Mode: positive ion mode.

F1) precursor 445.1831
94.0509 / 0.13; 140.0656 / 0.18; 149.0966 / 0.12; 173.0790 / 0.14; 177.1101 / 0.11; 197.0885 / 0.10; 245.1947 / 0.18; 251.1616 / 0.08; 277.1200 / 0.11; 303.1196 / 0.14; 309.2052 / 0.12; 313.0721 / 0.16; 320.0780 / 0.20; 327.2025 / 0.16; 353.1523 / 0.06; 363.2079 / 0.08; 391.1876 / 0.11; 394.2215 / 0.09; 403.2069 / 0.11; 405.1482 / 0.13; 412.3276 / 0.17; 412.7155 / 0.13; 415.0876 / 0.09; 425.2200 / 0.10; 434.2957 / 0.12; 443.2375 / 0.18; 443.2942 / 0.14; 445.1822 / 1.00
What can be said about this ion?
Composition C22H30NaO8+; not identified further. This ion alone may not settle the call. Eluted at 189 s.

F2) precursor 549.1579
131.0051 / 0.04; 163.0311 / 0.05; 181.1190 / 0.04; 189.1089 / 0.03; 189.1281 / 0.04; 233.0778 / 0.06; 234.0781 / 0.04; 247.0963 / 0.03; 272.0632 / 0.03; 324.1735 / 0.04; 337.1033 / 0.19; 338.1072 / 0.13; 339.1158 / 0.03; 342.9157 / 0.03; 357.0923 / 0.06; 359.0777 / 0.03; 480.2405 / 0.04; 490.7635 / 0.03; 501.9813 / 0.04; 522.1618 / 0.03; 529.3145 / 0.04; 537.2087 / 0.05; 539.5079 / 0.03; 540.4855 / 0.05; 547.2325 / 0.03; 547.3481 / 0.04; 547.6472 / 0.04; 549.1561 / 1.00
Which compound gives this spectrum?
Ion formula probably C24H30NaO13+. This ion alone may not settle the call. Eluted at 198 s.

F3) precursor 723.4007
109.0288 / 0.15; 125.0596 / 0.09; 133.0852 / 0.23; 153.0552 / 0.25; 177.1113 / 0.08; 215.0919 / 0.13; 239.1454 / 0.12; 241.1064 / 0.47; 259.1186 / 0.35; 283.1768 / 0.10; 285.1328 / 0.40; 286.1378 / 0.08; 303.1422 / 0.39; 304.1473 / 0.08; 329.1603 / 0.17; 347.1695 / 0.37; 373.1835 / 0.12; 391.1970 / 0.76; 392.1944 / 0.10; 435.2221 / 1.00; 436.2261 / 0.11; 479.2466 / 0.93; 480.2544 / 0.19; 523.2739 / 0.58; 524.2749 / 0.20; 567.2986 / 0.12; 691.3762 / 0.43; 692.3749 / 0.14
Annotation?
Formula candidates: C38H59O13+, score 0.11. Losses from the precursor: CH4O to 691.3762. Eluted at 172 s.

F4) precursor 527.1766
125.0636 / 0.02; 153.0521 / 0.02; 181.0501 / 1.00 C9H9O4+; 182.0536 / 0.13; 183.0558 / 0.04; 185.0812 / 0.17 C9H13O4+; 199.0590 / 0.11 C9H11O5+; 233.0745 / 0.03; 297.1068 / 0.02; 325.0920 / 0.11 C15H17O8+; 326.1018 / 0.02; 333.1180 / 0.02; 343.1031 / 0.22 C15H19O9+; 525.1983 / 0.02
Annotation?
[M+H]+ of C24H30O13; a weak lead is COc1cc(C(=O)OCC2OC(Oc3cc(OC)c(OC)c(OC)c3)C(O)C(O)C2O)cc(OC)c1O or something close to it. Class: Tannins. Estimated probability 0.52. Eluted at 198 s.
Ranked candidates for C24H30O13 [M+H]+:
  COc1cc(C(=O)OCC2OC(Oc3cc(OC)c(OC)c(OC)c3)C(O)C(O)C2O)cc(OC)c1O 0.12
  COc1cc(OC)c(OC2OC(COC(=O)c3cc(OC)c(O)c(OC)c3)C(O)C(O)C2O)c(OC)c1 (in silico) 0.04
  other 0.84

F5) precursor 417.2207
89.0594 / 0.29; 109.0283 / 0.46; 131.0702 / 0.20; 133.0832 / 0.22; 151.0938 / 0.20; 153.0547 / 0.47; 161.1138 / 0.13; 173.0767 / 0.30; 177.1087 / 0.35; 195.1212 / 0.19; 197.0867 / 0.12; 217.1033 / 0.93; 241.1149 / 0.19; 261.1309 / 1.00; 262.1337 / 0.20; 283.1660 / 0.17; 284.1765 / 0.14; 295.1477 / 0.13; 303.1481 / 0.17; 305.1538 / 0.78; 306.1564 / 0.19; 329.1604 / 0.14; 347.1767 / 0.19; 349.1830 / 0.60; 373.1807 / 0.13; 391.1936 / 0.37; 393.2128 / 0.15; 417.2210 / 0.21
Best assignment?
Fragments with one fitting formula: 89.0594 C4H9O2+. Commonly read as 89.0594 (polyethylene glycol unit), though other structures fit. Eluted at 183 s.

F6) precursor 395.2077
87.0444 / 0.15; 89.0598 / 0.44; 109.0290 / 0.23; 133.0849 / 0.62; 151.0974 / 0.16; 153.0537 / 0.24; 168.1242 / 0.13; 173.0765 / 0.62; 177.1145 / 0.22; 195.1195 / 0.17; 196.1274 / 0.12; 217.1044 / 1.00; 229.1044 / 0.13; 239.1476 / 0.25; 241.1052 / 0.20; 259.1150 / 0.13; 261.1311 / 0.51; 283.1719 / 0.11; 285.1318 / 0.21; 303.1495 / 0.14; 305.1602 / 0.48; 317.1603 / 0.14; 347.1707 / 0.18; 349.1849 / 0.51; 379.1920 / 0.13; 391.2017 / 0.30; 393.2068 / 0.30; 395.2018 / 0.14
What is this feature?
Losses from the precursor: C6H6 to 317.1603. Fragments with one fitting formula: 89.0598 C4H9O2+, 87.0444 C4H7O2+. Commonly read as 89.0598 (polyethylene glycol unit), though other structures fit. Eluted at 175 s.

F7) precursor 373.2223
89.0597 / 0.06 C4H9O2+; 95.0856 / 0.04; 97.0327 / 0.02; 105.0704 / 0.05 C8H9+; 109.1031 / 0.13 C8H13+; 115.0719 / 0.02; 119.0843 / 0.05 C9H11+; 130.0863 / 0.02; 133.0843 / 0.10 C6H13O3+; 135.1149 / 0.07; 137.0943 / 0.04; 139.1131 / 0.04; 151.1591 / 0.02; 175.1463 / 0.09 C13H19+; 191.1406 / 0.02; 193.1578 / 0.21 C13H21O+; 194.1612 / 0.04; 211.1685 / 1.00 C13H23O2+; 212.1738 / 0.10; 213.1722 / 0.03; 259.0920 / 0.04; 280.1862 / 0.03; 283.1741 / 0.03; 290.9975 / 0.03; 354.8864 / 0.03; 371.1607 / 0.04; 371.2024 / 0.03; 373.2235 / 0.06 precursor
Which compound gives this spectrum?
[M+H]+ of C19H32O7; a weak lead is CC1=C(CCC(C)OC2OC(CO)C(O)C(O)C2O)C(C)(C)CC(=O)C1 or something close to it. Class: Fatty Acyls. Estimated probability 0.53. Eluted at 188 s.
Ranked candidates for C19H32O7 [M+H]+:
  CC1=C(CCC(C)OC2OC(CO)C(O)C(O)C2O)C(C)(C)CC(=O)C1 0.53
  other 0.47

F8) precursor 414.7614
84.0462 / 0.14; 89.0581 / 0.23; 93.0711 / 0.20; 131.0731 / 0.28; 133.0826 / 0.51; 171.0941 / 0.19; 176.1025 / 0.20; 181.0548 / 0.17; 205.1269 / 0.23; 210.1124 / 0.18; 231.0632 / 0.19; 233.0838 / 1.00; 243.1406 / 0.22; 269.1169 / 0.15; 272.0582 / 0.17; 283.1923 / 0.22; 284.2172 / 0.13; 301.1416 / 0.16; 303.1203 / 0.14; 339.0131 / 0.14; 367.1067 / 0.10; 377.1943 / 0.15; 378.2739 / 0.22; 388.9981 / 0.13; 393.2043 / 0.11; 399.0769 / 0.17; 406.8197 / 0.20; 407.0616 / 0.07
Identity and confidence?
Fragments with one fitting formula: 93.0711 C7H9+, 89.0581 C4H9O2+, 84.0462 C4H6NO+. Commonly read as 89.0581 (polyethylene glycol unit), though other structures fit. Eluted at 197 s.

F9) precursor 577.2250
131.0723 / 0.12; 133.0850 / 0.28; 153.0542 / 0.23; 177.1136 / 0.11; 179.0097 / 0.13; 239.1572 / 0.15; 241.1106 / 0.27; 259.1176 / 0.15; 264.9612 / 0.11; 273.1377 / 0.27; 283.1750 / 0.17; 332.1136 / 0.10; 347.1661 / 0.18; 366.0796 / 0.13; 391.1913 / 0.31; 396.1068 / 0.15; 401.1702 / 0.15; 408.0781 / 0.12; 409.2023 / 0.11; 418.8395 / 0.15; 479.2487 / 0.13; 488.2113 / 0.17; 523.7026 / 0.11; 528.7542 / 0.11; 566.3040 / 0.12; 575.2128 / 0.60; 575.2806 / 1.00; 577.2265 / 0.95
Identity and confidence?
Ion formula probably C27H38NaO12+. This ion alone may not settle the call. Eluted at 184 s.

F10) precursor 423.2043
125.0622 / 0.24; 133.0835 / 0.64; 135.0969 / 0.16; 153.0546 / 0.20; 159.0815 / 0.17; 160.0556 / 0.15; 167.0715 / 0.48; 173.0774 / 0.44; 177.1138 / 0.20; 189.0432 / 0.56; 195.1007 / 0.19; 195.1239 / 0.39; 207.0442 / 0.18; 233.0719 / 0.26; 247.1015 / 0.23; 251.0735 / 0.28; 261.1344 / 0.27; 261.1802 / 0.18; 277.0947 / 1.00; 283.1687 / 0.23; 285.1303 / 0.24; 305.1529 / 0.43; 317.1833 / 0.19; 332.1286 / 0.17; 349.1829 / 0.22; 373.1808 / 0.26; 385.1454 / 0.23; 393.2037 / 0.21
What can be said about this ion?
Ion formula probably C22H31O8+. This scan alone may not settle the call. Eluted at 184 s.

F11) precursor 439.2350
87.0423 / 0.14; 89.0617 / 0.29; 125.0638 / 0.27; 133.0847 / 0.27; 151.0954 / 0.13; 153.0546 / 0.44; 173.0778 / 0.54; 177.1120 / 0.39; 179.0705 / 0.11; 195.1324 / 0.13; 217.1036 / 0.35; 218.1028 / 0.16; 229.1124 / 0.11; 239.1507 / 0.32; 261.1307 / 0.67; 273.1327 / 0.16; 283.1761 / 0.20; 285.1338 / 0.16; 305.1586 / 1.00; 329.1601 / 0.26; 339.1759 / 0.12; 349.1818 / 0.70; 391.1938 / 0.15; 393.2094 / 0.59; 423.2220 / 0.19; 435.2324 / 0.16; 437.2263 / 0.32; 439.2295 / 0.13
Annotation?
Fragments with one fitting formula: 89.0617 C4H9O2+, 87.0423 C4H7O2+. Commonly read as 89.0617 (polyethylene glycol unit), though other structures fit. Eluted at 183 s.

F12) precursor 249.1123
117.0874 / 0.03; 129.0903 / 0.03 C7H13O2+; 132.0948 / 0.03; 143.0486 / 0.03 C10H7O+; 156.0542 / 0.04; 157.0649 / 0.10 C11H9O+; 159.0818 / 0.14 C11H11O+; 161.0613 / 0.03 C10H9O2+; 161.0912 / 0.04; 162.0673 / 0.03; 167.0464 / 0.03; 170.0722 / 0.11; 172.0481 / 0.06; 187.0741 / 0.08 C12H11O2+; 189.0497 / 0.03; 189.0894 / 0.09 C12H13O2+; 191.0789 / 0.03; 194.9025 / 0.04; 199.0738 / 0.07 C13H11O2+; 203.0720 / 0.06 C12H11O3+; 204.0770 / 0.03; 212.9193 / 0.04; 216.0645 / 0.03; 217.0834 / 0.04; 229.0968 / 0.04; 231.0930 / 0.05; 233.1779 / 0.03; 249.1109 / 1.00 precursor
Annotation?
Ion formula probably C14H17O4+. Estimated probability 0.83. Eluted at 174 s.

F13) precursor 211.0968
105.0339 / 0.37 C7H5O+ benzoyl; 149.0599 / 1.00 C9H9O2+ (*CCOC(=O)c1ccccc1); 150.0633 / 0.14; 211.0941 / 0.04
Annotation?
[M+H]+ of C11H14O4, probably 2-(2-Hydroxyethoxy)ethyl benzoate, O=C(OCCOCCO)c1ccccc1. Class: Benzene and substituted derivatives. Estimated probability 0.76. Eluted at 197 s.
Ranked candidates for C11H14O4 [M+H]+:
  2-(2-Hydroxyethoxy)ethyl benzoate, O=C(OCCOCCO)c1ccccc1 0.76
  other 0.24

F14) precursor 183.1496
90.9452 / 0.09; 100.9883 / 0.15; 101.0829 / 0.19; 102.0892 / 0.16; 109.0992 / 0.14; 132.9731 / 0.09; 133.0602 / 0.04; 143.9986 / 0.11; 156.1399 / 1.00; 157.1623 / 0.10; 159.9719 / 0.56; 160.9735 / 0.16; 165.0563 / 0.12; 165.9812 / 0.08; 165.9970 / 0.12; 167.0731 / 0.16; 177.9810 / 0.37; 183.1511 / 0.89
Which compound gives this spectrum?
Composition C10H19N2O+; not identified further. This scan alone may not settle the call. Eluted at 193 s.

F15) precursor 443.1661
89.0597 / 0.21 C4H9O2+; 101.0628 / 0.08; 133.0880 / 0.14; 177.1116 / 0.12 C8H17O4+; 181.0558 / 0.13; 193.0882 / 0.09 C11H13O3+; 206.0467 / 0.10; 227.0541 / 0.09; 233.0783 / 1.00 C11H14NaO4+; 233.1245 / 0.11; 234.0748 / 0.09; 247.0856 / 0.09; 250.0377 / 0.09; 253.1174 / 0.08 C15H18NaO2+; 278.1068 / 0.09; 304.0200 / 0.09; 309.1913 / 0.14; 312.9522 / 0.08; 335.2608 / 0.09; 353.8583 / 0.09; 370.1209 / 0.09; 394.3457 / 0.10; 398.2632 / 0.12; 420.1928 / 0.10; 437.2619 / 0.13; 441.2283 / 0.08; 441.2555 / 0.12; 443.1653 / 0.99 precursor
What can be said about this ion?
Ion formula probably C22H28NaO8+. This scan alone may not settle the call. Estimated probability 0.89. Eluted at 199 s.

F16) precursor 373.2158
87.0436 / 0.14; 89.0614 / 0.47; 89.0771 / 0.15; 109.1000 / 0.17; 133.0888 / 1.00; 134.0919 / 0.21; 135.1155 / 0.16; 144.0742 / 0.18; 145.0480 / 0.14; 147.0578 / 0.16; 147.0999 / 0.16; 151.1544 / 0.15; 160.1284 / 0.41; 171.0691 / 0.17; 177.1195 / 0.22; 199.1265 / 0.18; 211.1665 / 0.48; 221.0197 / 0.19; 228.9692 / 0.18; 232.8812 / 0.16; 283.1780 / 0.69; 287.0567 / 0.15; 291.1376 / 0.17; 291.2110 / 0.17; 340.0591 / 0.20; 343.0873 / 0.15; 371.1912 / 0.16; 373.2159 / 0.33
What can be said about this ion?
Fragments with one fitting formula: 89.0614 C4H9O2+, 87.0436 C4H7O2+. Commonly read as 89.0614 (polyethylene glycol unit), though other structures fit. Eluted at 189 s.

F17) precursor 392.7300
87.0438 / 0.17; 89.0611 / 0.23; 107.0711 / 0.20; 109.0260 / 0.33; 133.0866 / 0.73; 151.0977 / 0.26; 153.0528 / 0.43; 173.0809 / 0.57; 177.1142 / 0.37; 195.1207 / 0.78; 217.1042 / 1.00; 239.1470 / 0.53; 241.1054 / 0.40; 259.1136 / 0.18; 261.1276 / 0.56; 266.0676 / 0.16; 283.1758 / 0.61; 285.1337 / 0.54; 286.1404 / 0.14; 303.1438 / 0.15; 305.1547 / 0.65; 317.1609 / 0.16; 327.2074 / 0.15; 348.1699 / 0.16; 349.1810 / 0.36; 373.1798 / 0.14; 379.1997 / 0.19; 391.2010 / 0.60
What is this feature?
Fragments with one fitting formula: 89.0611 C4H9O2+, 87.0438 C4H7O2+. Commonly read as 89.0611 (polyethylene glycol unit), though other structures fit. Eluted at 176 s.

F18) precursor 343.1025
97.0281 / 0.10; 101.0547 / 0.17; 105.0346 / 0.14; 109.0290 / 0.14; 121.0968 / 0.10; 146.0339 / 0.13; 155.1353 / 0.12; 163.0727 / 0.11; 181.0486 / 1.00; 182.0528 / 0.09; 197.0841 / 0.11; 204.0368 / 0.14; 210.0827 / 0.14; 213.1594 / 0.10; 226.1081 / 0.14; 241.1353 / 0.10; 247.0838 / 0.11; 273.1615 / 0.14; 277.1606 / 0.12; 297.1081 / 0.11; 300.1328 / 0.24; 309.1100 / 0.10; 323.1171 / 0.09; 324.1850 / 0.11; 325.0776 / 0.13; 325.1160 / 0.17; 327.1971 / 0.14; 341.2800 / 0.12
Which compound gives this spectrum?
Composition C15H19O9+; not identified further. This scan alone may not settle the call. Much of the strong signal is not assigned to this ion. Eluted at 174 s.

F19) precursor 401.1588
167.0710 / 0.21 C9H11O3+; 193.0873 / 0.07 C11H13O3+; 208.0530 / 0.10; 217.0881 / 0.17 C13H13O3+; 219.0792 / 0.06 C16H11O+; 229.0877 / 0.12 C14H13O3+; 236.0489 / 0.06; 247.1001 / 0.08; 251.1157 / 0.07 C10H19O7+; 263.1111 / 0.07 C11H19O7+; 264.0763 / 0.09; 269.0829 / 0.06 C16H13O4+; 277.0853 / 0.09; 279.0989 / 0.07 C18H15O3+; 307.0981 / 0.07 C19H15O4+; 315.0846 / 0.16 C17H15O6+; 316.0898 / 0.07; 330.1082 / 0.23; 331.1122 / 0.11; 335.0885 / 0.07 C20H15O5+; 339.1218 / 0.07 C20H19O5+; 343.1169 / 0.13 C19H19O6+; 351.1236 / 0.08 C21H19O5+; 353.0974 / 0.07; 371.1485 / 0.14 C21H23O6+; 383.1480 / 1.00 C22H23O6+; 384.1458 / 0.15; 401.1597 / 0.32 precursor
Best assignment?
Likely syringaresinol, COc1cc(C2OCC3C(c4cc(OC)c(O)c(OC)c4)OCC23)cc(OC)c1O or a close isomer (C22H26O8, [M+H-H2O]+). Estimated probability 0.76. Eluted at 185 s.
Ranked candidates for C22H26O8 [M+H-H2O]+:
  syringaresinol, COc1cc(C2OCC3C(c4cc(OC)c(O)c(OC)c4)OCC23)cc(OC)c1O 0.48
  other 0.52

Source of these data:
Sample origin: Homo sapiens
Mass spectrometer: maXis
Extract: ethanol-water 1:1
Material: facial skin swab
Method: C18 reverse phase, ESI positive, maXis
Clinical group: healthy
Title: Shiseido skin samples
Repository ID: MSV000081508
